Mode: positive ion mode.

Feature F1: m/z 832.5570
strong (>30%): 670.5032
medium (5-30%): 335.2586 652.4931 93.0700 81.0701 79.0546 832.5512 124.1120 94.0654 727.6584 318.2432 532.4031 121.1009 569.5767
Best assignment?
Neutral losses: C6H10O5 to 670.5032, C6H12O6 to 652.4931. Small ions: 124.1120 C8H14N+, 121.1009 C9H13+, 94.0654 C6H8N+, 93.0700 C7H9+, 81.0701 C6H9+, 79.0546 C6H7+. Elutes at 368 s.

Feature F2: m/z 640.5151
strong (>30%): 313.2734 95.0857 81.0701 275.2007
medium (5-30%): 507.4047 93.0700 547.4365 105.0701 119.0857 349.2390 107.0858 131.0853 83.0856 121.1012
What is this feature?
Best ion formula, uncertain: C37H70NO7+. Estimated probability 0.76. Elutes at 369 s.
Peak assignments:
- 81.0701: C6H9+
- 83.0856: C6H11+
- 93.0700: C7H9+
- 95.0857: C7H11+
- 105.0701: C8H9+
- 107.0858: C8H11+
- 119.0857: C9H11+
- 121.1012: C9H13+
- 131.0853: C10H11+
- 275.2007: C18H27O2+
- 313.2734: C19H37O3+
- 349.2390: C24H31NO+•
- 507.4047: C31H55O5+
- 547.4365: C34H59O5+ (loss of C3H11NO2)

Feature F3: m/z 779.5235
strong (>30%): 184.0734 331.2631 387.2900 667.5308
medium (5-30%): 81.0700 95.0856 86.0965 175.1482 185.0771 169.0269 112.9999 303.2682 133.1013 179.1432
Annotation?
Small ions: 133.1013 C10H13+, 95.0856 C7H11+, 86.0965 C5H12N+, 81.0700 C6H9+. Elutes at 339 s.

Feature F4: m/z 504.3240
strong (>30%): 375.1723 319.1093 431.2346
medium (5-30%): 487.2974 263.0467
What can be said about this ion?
[M+NH4]+ of C29H43O4P; best candidate, uncertain: CC(C)(C)c1cc2c(c(C(C)(C)C)c1)OP(=O)(O)Oc1c(cc(C(C)(C)C)cc1C(C)(C)C)C2. Estimated probability 0.63. Elutes at 333 s.
Structure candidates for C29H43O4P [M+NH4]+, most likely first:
- CC(C)(C)c1cc2c(c(C(C)(C)C)c1)OP(=O)(O)Oc1c(cc(C(C)(C)C)cc1C(C)(C)C)C2 63%
- something else 37%
Peak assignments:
- 263.0467: C13H12O4P+
- 319.1093: C17H20O4P+
- 375.1723: C21H28O4P+
- 431.2346: C25H36O4P+ (loss of C4H11N)
- 487.2974: C29H44O4P+ (loss of NH3)

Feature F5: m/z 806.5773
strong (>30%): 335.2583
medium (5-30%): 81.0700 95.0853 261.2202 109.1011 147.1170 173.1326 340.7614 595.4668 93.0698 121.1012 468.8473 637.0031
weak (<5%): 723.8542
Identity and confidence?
Small ions: 173.1326 C13H17+, 147.1170 C11H15+, 121.1012 C9H13+, 109.1011 C8H13+, 95.0853 C7H11+, 93.0698 C7H9+, 81.0700 C6H9+. Elutes at 369 s.

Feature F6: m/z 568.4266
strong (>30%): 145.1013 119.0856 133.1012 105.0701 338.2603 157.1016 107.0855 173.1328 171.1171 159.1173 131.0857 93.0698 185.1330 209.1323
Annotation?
Ranked ion formulas (unconfirmed): C38H54N3O+ (score 0.43, explains 100%). Small ions: 173.1328 C13H17+, 171.1171 C13H15+, 159.1173 C12H15+, 157.1016 C12H13+, 145.1013 C11H13+, 133.1012 C10H13+, 131.0857 C10H11+, 119.0856 C9H11+, 107.0855 C8H11+, 105.0701 C8H9+, 93.0698 C7H9+. Elutes at 356 s.

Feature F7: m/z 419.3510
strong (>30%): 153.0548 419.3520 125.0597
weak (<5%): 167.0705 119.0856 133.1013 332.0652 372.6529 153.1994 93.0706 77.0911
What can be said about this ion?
Ion C27H47O3+, likely [M+H]+ of C27H46O3; structure open. Estimated probability 0.88. Elutes at 350 s.
Structure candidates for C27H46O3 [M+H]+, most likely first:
- CCCCCCCCCCCCCCCCCCCCC1=CC(=O)C=C(OC)C1=O (in silico) 8%
- COc1c(O)cc(O)cc1CCC(C)CCCC(C)CCCC(C)CCC=C(C)C 4%
- something else 88%
Peak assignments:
- 125.0597: C7H9O2+
- 153.0548: C8H9O3+
- 167.0705: C9H11O3+
- 419.3520: precursor

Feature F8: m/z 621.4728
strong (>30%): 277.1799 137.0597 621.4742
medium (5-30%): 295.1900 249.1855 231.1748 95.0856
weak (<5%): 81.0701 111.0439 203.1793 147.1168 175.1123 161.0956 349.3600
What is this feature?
Best ion formula, uncertain: C37H65O7+. Estimated probability 0.64. Elutes at 374 s.
Peak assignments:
- 81.0701: C6H9+
- 95.0856: C7H11+
- 111.0439: C6H7O2+
- 137.0597: C8H9O2+
- 231.1748: C16H23O+
- 249.1855: C16H25O2+
- 277.1799: C17H25O3+
- 295.1900: C17H27O4+
- 621.4742: precursor

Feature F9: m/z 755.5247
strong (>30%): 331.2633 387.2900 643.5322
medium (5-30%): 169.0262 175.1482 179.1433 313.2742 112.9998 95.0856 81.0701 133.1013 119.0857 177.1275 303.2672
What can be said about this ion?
Ranked ion formulas (unconfirmed): C42H76O9P+ (score 0.20, explains 96%). Small ions: 133.1013 C10H13+, 119.0857 C9H11+, 95.0856 C7H11+, 81.0701 C6H9+. Elutes at 366 s.

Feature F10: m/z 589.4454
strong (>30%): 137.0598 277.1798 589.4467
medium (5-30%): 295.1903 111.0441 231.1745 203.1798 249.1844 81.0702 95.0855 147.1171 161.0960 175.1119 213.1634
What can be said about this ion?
Ranked ion formulas (unconfirmed): C36H61O6+ (score 0.31, explains 100%). Small ions: 147.1171 C11H15+, 111.0441 C6H7O2+, 95.0855 C7H11+, 81.0702 C6H9+. Elutes at 374 s.

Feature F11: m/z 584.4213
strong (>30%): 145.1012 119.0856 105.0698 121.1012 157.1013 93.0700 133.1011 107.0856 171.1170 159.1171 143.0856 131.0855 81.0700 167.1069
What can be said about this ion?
Ranked ion formulas (unconfirmed): C38H54N3O2+ (score 0.41, explains 100%). Small ions: 171.1170 C13H15+, 167.1069 C10H15O2+, 159.1171 C12H15+, 157.1013 C12H13+, 145.1012 C11H13+, 143.0856 C11H11+, 133.1011 C10H13+, 131.0855 C10H11+, 121.1012 C9H13+, 119.0856 C9H11+, 107.0856 C8H11+, 105.0698 C8H9+, 93.0700 C7H9+, 81.0700 C6H9+. Elutes at 338 s.

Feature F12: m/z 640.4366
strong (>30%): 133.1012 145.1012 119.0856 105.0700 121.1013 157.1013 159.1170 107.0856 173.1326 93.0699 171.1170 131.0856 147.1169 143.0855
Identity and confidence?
Best ion formula, uncertain: C42H58NO4+. Estimated probability 0.72. Elutes at 359 s.
Peak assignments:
- 93.0699: C7H9+
- 105.0700: C8H9+
- 107.0856: C8H11+
- 119.0856: C9H11+
- 121.1013: C9H13+
- 131.0856: C10H11+
- 133.1012: C10H13+
- 143.0855: C11H11+
- 145.1012: C11H13+
- 147.1169: C11H15+
- 157.1013: C12H13+
- 159.1170: C12H15+
- 171.1170: C13H15+
- 173.1326: C13H17+

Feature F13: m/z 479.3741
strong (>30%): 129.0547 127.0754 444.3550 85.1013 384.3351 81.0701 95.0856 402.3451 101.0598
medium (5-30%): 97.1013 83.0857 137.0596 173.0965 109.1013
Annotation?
Best ion formula, uncertain: C29H51O5+. This scan alone may not settle the call. Estimated probability 0.74. Elutes at 365 s.
Peak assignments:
- 81.0701: C6H9+
- 83.0857: C6H11+
- 85.1013: C6H13+
- 95.0856: C7H11+
- 97.1013: C7H13+
- 101.0598: C5H9O2+
- 109.1013: C8H13+
- 127.0754: C7H11O2+
- 129.0547: C6H9O3+
- 137.0596: C8H9O2+
- 173.0965: C12H13O+

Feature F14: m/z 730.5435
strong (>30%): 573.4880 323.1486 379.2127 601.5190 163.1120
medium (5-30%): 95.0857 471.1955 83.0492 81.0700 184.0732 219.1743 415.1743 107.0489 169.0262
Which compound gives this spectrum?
Small ions: 163.1120 C11H15O+, 107.0489 C7H7O+, 95.0857 C7H11+, 83.0492 C5H7O+, 81.0700 C6H9+. Elutes at 342 s.

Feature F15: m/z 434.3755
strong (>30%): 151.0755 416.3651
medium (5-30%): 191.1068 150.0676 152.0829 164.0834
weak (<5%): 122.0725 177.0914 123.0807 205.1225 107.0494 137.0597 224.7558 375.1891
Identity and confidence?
Ranked ion formulas (unconfirmed): C26H48N3O2+ (score 0.64, explains 91%). If right, neutral C26H47N3O2, [M+H]+. If C26H48N3O2+: main product ions: 416.3651 C26H46N3O+, 191.1068 C12H15O2+, 151.0755 C9H11O2+. Neutral losses: H2O to 416.3651. Elutes at 377 s.

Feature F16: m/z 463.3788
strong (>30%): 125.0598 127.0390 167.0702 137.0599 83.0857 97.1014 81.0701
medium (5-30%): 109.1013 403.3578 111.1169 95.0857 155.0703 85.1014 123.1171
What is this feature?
Ion C29H51O4+, likely [M+H]+ of C29H50O4; structure open. Estimated probability 0.79. Elutes at 370 s.
Structure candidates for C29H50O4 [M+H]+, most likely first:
- Alpha-Tocospiro A, CC(=O)C1(O)C(C)=C(C)C(=O)C12CCC(C)(CCCC(C)CCCC(C)CCCC(C)C)O2 13%
- CC(=O)C12OC(C)(CCCC(C)CCCC(C)CCCC(C)C)CCC1(O)C(=O)C(C)=C2C 5%
- CC1=C(C)C(=O)C2(CCC(C)(O)CCCC(C)CCCC(C)CCCC(C)C)OC2(C)C1=O 5%
- something else 77%
Peak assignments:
- 81.0701: C6H9+
- 83.0857: C6H11+
- 85.1014: C6H13+
- 95.0857: C7H11+
- 97.1014: C7H13+
- 109.1013: C8H13+
- 111.1169: C8H15+
- 123.1171: C9H15+
- 125.0598: C7H9O2+
- 127.0390: C6H7O3+
- 137.0599: C8H9O2+
- 155.0703: C8H11O3+
- 167.0702: C9H11O3+
- 403.3578: C27H47O2+ (loss of C2H4O2)

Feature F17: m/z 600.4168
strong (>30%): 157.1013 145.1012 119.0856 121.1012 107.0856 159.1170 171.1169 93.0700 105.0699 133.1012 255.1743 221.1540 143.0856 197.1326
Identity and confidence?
Small ions: 171.1169 C13H15+, 159.1170 C12H15+, 157.1013 C12H13+, 145.1012 C11H13+, 143.0856 C11H11+, 133.1012 C10H13+, 121.1012 C9H13+, 119.0856 C9H11+, 107.0856 C8H11+, 105.0699 C8H9+, 93.0700 C7H9+. Elutes at 335 s.

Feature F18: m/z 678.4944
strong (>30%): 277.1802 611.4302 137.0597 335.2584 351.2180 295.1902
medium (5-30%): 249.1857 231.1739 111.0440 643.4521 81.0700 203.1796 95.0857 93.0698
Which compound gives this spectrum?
Ion C39H68NO8+, likely [M+NH4]+ of C39H64O8; structure open. Estimated probability 0.81. Elutes at 354 s.
Peak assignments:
- 81.0700: C6H9+
- 93.0698: C7H9+
- 95.0857: C7H11+
- 111.0440: C6H7O2+
- 137.0597: C8H9O2+
- 203.1796: C15H23+
- 231.1739: C16H23O+
- 249.1857: C16H25O2+
- 277.1802: C17H25O3+
- 295.1902: C17H27O4+
- 335.2584: C21H35O3+
- 351.2180: C20H31O5+
- 611.4302: C38H59O6+ (loss of CH9NO2)

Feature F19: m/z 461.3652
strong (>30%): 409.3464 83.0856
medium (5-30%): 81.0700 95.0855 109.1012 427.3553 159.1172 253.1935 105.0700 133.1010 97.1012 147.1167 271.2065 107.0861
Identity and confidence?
The ion is C29H49O4+. Class: Steroids and steroid derivatives. Estimated probability 0.99. Elutes at 337 s.
Peak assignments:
- 81.0700: C6H9+
- 83.0856: C6H11+
- 95.0855: C7H11+
- 97.1012: C7H13+
- 105.0700: C8H9+
- 107.0861: C8H11+
- 109.1012: C8H13+
- 133.1010: C10H13+
- 147.1167: C11H15+
- 159.1172: C12H15+
- 271.2065: C19H27O+

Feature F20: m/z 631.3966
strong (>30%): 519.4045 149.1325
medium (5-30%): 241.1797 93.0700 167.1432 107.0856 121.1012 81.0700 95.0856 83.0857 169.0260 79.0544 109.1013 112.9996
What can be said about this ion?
Ranked ion formulas (unconfirmed): C33H60O9P+ (score 0.33, explains 97%). Small ions: 167.1432 C11H19O+, 149.1325 C11H17+, 121.1012 C9H13+, 109.1013 C8H13+, 107.0856 C8H11+, 95.0856 C7H11+, 93.0700 C7H9+, 83.0857 C6H11+, 81.0700 C6H9+, 79.0544 C6H7+. Elutes at 337 s.

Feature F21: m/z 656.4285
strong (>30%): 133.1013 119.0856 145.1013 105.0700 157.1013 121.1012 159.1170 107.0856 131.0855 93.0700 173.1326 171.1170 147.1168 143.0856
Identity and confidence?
Ranked ion formulas (unconfirmed): C35H63NO8P+ (score 0.54, explains 100%). If right, neutral C35H62NO8P, [M+H]+. If C35H63NO8P+: fragments: 173.1326 C13H17+, 171.1170 C13H15+, 159.1170 C12H15+, 157.1013 C12H13+, 147.1168 C11H15+, 145.1013 C11H13+, 143.0856 C11H11+, 133.1013 C10H13+, 131.0855 C10H11+, 121.1012 C9H13+, 119.0856 C9H11+, 107.0856 C8H11+, 105.0700 C8H9+, 93.0700 C7H9+. Elutes at 358 s.

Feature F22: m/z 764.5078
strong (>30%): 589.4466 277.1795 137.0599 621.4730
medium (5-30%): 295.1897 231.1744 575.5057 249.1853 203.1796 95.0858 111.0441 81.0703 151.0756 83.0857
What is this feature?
Small ions: 151.0756 C9H11O2+, 137.0599 C8H9O2+, 111.0441 C6H7O2+, 95.0858 C7H11+, 83.0857 C6H11+, 81.0703 C6H9+. Elutes at 369 s.

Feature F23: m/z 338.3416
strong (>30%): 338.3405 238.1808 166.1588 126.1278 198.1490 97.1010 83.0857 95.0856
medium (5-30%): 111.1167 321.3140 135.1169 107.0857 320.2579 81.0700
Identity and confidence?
The ion is C22H44NO+. Class: Fatty Acyls. This scan alone may not settle the call. Estimated probability 0.98. Elutes at 339 s.
Peak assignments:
- 81.0700: C6H9+
- 83.0857: C6H11+
- 95.0856: C7H11+
- 97.1010: C7H13+
- 107.0857: C8H11+
- 111.1167: C8H15+
- 126.1278: C8H16N+
- 135.1169: C10H15+
- 166.1588: C11H20N+
- 338.3405: precursor

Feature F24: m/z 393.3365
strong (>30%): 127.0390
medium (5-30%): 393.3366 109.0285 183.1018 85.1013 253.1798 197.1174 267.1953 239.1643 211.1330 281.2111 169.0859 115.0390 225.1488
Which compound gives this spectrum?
Small ions: 127.0390 C6H7O3+, 115.0390 C5H7O3+, 109.0285 C6H5O2+, 85.1013 C6H13+. Elutes at 372 s.

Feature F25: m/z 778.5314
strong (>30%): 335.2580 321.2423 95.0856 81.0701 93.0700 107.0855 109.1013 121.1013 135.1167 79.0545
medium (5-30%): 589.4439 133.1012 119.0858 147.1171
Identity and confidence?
Small ions: 147.1171 C11H15+, 135.1167 C10H15+, 133.1012 C10H13+, 121.1013 C9H13+, 119.0858 C9H11+, 109.1013 C8H13+, 107.0855 C8H11+, 95.0856 C7H11+, 93.0700 C7H9+, 81.0701 C6H9+, 79.0545 C6H7+. Elutes at 361 s.

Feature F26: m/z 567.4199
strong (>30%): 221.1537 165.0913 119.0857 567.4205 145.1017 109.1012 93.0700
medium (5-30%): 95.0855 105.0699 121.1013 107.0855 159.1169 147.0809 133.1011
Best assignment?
Ion C40H55O2+, likely [M+H]+ of C40H54O2; structure open. Class: Prenol lipids. Estimated probability 0.81. Elutes at 356 s.
Structure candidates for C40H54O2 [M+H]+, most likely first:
- Diatoxanthin, CC(C#CC1=C(C)CC(O)CC1(C)C)=CC=CC(C)=CC=CC=C(C)C=CC=C(C)C=CC1=C(C)CC(O)CC1(C)C 7%
- CC(C#CC1=C(C)CCCC1(C)C)=CC=CC(C)=CC=CC=C(C)C=CC=C(C)C=CC12OC(CC1(C)C)CC2(C)O (in silico) 3%
- something else 90%
Peak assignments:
- 93.0700: C7H9+
- 95.0855: C7H11+
- 105.0699: C8H9+
- 107.0855: C8H11+
- 109.1012: C8H13+
- 119.0857: C9H11+
- 121.1013: C9H13+
- 133.1011: C10H13+
- 145.1017: C11H13+
- 147.0809: C10H11O+
- 159.1169: C12H15+
- 165.0913: C10H13O2+
- 221.1537: C14H21O2+
- 567.4205: precursor

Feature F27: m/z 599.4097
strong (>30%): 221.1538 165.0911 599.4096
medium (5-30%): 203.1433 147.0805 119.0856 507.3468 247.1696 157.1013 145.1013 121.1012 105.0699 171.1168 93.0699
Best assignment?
Best ion formula, uncertain: C40H55O4+. Estimated probability 0.81. Elutes at 348 s.
Peak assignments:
- 93.0699: C7H9+
- 105.0699: C8H9+
- 119.0856: C9H11+
- 121.1012: C9H13+
- 145.1013: C11H13+
- 147.0805: C10H11O+
- 157.1013: C12H13+
- 165.0911: C10H13O2+
- 171.1168: C13H15+
- 203.1433: C14H19O+
- 221.1538: C14H21O2+
- 247.1696: C16H23O2+
- 507.3468: C33H47O4+ (loss of C7H8)
- 599.4096: precursor

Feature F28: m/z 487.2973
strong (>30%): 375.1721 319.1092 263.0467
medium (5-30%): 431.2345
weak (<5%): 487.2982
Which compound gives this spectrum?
[M+H]+ of C29H43O4P; best candidate, uncertain: CC(C)(C)c1cc2c(c(C(C)(C)C)c1)OP(=O)(O)Oc1c(cc(C(C)(C)C)cc1C(C)(C)C)C2. Class: Organic phosphoric acids and derivatives. Estimated probability 0.54. Elutes at 333 s.
Structure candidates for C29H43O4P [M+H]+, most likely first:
- CC(C)(C)c1cc2c(c(C(C)(C)C)c1)OP(=O)(O)Oc1c(cc(C(C)(C)C)cc1C(C)(C)C)C2 54%
- CC(C)(C)c1ccc2c(C(C)(C)C)c1Cc1c(C(C)(C)C)ccc(c1C(C)(C)C)OP(=O)(O)O2 4%
- COP1(=O)Oc2c(cc(C(C)(C)C)cc2C(C)(C)C)-c2cc(C(C)(C)C)cc(C(C)(C)C)c2O1 4%
- CC(C)(C)c1cc2c(c(C(C)(C)C)c1)Cc1c(cc(C(C)(C)C)cc1C(C)(C)C)OP(=O)(O)O2 4%
- something else 34%
Peak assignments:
- 263.0467: C13H12O4P+
- 319.1092: C17H20O4P+
- 375.1721: C21H28O4P+
- 431.2345: C25H36O4P+ (loss of C4H8)
- 487.2982: precursor

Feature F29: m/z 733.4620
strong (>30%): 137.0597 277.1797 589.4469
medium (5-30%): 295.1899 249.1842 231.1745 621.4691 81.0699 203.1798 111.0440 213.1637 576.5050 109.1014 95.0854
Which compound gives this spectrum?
Small ions: 111.0440 C6H7O2+, 109.1014 C8H13+, 95.0854 C7H11+, 81.0699 C6H9+. Elutes at 370 s.

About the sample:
Source: Cucumis melo
Instrument: Q Exactive
Sample: treatment: uninoculated control; material: leaf 6
Study: bacterized plants
MassIVE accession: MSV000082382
